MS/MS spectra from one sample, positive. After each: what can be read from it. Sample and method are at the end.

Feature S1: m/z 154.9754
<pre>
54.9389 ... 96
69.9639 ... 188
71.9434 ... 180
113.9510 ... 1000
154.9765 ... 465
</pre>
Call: Likely inorganic or metal-containing ion. It comes off at 8 s.

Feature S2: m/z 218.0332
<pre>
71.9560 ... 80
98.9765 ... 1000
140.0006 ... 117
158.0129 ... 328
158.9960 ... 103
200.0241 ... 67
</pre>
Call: Reads as calcium adduct ion (CaC6H12NO5+). It comes off at 9 s.

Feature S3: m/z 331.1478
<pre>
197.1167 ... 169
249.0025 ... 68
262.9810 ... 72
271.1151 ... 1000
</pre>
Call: Ranked ion formulas (unconfirmed): C12H24N2NaO7+ (score 0.15, explains 60%). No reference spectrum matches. It comes off at 23 s.

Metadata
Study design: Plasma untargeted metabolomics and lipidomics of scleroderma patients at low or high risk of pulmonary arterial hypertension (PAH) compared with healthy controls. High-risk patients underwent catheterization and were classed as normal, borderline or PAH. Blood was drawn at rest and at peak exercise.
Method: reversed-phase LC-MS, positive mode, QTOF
Run type: standard
Material: lipid standards
Project: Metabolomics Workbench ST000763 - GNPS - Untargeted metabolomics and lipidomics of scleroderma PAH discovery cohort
